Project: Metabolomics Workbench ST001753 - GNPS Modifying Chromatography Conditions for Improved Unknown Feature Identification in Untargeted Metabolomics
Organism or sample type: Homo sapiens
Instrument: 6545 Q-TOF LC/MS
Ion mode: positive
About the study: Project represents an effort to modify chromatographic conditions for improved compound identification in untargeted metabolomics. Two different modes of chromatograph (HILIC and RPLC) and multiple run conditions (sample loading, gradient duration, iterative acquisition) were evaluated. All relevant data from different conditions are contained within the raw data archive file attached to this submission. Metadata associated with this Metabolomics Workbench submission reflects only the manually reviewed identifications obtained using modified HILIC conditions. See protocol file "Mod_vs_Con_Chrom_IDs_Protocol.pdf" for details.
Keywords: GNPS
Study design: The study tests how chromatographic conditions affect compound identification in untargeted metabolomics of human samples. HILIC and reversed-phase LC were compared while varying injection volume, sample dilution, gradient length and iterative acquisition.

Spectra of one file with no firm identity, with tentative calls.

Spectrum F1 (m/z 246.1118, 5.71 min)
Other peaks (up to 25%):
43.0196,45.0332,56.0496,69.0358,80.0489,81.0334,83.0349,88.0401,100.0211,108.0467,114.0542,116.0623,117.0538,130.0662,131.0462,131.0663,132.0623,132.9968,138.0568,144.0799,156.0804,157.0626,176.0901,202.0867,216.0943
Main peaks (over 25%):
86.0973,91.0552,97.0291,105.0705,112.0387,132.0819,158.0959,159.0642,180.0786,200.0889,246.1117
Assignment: Tentative composition C14H16NO3+.

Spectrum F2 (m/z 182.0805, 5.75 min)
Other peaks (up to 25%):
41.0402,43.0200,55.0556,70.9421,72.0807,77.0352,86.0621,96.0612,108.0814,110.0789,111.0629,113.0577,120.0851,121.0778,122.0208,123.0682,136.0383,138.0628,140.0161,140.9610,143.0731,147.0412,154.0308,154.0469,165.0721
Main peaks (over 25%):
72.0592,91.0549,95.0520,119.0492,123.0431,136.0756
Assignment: Tentative composition C9H12NO3+. This spectrum alone may not be enough to confirm it. Estimated probability 0.54.
Assigned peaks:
- 91.0549: C7H7+ loss of C2H5NO3
- 108.0814: C7H10N+ loss of C2H2O3
- 119.0492: C8H7O+ loss of CH5NO2
- 123.0431: C7H7O2+ loss of C2H5NO
- 123.0682: C7H9NO+•
- 136.0383: C7H6NO2+ loss of C2H6O
- 136.0756: C8H10NO+ loss of CH2O2
Candidates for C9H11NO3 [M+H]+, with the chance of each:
- Tyrosine, NC(Cc1ccc(O)cc1)C(=O)O: 0.34
- other: 0.66

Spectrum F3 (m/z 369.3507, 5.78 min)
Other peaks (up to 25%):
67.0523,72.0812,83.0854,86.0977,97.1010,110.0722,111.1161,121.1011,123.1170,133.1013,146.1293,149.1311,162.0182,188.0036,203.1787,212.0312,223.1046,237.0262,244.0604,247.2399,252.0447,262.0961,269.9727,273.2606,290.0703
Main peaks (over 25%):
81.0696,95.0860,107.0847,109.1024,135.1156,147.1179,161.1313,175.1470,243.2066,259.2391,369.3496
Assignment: Low-mass fragments fit 133.1013 C10H13+, 123.1170 C9H15+, 121.1011 C9H13+, 111.1161 C8H15+, 107.0847 C8H11+, 97.1010 C7H13+, 83.0854 C6H11+, 81.0696 C6H9+, 72.0812 C4H10N+.

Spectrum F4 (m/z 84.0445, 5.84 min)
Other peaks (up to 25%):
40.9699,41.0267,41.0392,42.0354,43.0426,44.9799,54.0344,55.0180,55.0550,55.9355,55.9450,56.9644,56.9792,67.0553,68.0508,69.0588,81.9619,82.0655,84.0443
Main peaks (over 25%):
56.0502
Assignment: Tentative composition C4H6NO+. This spectrum alone may not be enough to confirm it. Estimated probability 0.77.
Assigned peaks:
- 41.0392: C3H5+ loss of HNCO
- 54.0344: C3H4N+ loss of CH2O
- 56.0502: C3H6N+ loss of CO
- 84.0443: C4H6NO+ (precursor)

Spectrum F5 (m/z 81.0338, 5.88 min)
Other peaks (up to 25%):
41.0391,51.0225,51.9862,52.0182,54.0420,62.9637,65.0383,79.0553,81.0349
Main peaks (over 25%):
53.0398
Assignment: Losses from the precursor: CO to 53.0398. Low-mass fragments fit 65.0383 C5H5+, 41.0391 C3H5+.

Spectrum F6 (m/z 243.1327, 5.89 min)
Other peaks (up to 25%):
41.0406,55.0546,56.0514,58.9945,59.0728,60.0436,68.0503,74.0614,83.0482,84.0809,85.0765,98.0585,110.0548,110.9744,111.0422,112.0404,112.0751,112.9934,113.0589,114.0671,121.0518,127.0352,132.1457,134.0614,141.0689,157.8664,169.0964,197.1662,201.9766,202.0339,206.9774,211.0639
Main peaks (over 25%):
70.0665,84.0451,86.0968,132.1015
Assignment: Low-mass fragments fit 132.1015 C6H14NO2+, 86.0968 C5H12N+, 85.0765 C4H9N2+, 60.0436 C2H6NO+, 55.0546 C4H7+.

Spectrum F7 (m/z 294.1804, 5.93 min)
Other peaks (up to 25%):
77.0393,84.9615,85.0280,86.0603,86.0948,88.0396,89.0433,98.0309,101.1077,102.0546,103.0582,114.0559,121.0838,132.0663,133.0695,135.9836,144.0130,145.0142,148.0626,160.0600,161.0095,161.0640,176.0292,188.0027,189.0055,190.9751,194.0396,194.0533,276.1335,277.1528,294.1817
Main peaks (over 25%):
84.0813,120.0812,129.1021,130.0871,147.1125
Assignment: Low-mass fragments fit 147.1125 C6H15N2O2+, 129.1021 C6H13N2O+, 101.1077 C5H13N2+.

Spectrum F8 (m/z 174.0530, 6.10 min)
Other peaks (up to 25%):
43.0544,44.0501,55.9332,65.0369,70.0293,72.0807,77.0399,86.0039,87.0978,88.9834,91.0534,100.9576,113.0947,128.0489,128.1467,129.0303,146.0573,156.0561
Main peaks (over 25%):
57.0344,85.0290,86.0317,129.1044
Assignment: Low-mass fragments fit 91.0534 C7H7+, 43.0544 C3H7+.

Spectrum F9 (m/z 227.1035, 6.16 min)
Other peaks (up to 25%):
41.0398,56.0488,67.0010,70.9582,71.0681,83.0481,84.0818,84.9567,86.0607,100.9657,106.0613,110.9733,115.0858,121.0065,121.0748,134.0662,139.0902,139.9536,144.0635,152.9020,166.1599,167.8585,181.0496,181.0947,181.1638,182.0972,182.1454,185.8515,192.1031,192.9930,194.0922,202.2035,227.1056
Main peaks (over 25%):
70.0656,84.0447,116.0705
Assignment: Low-mass fragments fit 116.0705 C5H10NO2+, 84.0447 C4H6NO+, 70.0656 C4H8N+.

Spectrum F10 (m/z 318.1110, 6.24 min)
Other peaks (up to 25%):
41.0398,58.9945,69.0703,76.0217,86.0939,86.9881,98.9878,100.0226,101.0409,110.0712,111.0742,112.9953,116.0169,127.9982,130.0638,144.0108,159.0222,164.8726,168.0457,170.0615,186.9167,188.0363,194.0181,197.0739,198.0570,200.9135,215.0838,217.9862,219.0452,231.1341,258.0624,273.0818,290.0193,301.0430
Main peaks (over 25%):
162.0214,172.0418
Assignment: Candidate ion formulas, none certain: C12H20N3O5S+ (score 0.11, explains 58%). Low-mass fragments fit 110.0712 C5H8N3+, 69.0703 C5H9+.

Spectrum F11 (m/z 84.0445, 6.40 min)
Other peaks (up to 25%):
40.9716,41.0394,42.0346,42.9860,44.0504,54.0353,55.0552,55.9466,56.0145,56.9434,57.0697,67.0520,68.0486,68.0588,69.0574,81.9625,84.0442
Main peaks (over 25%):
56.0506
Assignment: Tentative composition C4H6NO+. This spectrum alone may not be enough to confirm it.

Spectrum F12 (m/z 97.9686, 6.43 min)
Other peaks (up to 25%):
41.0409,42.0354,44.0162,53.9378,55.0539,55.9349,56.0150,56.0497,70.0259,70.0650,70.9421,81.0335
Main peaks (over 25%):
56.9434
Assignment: Reads as inorganic or metal-containing ion. Estimated probability 0.80.

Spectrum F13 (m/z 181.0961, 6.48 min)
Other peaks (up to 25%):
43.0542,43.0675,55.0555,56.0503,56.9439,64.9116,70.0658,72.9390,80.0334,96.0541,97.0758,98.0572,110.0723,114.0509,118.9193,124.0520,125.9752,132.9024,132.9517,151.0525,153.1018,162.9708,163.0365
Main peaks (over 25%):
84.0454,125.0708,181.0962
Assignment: Tentative composition C9H13N2O2+. This spectrum alone may not be enough to confirm it. Estimated probability 0.64.
Assigned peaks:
- 43.0542: C3H7+
- 56.0503: C3H6N+
- 70.0658: C4H8N+
- 97.0758: C5H9N2+ loss of C4H4O2
- 124.0520: C7H8O2+•
- 125.0708: C6H9N2O+ loss of C3H4O
- 153.1018: C8H13N2O+ loss of CO
- 181.0962: C9H13N2O2+ (precursor)

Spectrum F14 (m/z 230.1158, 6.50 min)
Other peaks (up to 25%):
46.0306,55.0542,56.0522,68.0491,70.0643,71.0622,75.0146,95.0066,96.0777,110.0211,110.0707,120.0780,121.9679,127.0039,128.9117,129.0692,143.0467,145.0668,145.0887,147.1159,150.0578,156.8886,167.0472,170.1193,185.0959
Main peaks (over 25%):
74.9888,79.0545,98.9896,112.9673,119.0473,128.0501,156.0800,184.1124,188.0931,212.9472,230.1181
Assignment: Low-mass fragments fit 156.0800 C11H10N+, 147.1159 C11H15+, 129.0692 C10H9+, 110.0707 C5H8N3+, 79.0545 C6H7+, 70.0643 C4H8N+, 68.0491 C4H6N+, 55.0542 C4H7+.

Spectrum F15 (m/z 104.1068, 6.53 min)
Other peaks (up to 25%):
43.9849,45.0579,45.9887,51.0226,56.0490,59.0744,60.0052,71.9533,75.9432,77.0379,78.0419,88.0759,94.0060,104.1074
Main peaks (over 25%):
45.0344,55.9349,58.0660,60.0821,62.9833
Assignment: Tentative composition C5H14NO+. This spectrum alone may not be enough to confirm it.

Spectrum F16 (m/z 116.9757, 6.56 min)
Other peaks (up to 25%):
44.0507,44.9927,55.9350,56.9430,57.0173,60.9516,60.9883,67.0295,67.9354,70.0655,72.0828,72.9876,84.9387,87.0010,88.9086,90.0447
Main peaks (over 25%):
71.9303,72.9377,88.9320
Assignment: Reads as inorganic or metal-containing ion. Estimated probability 0.80.
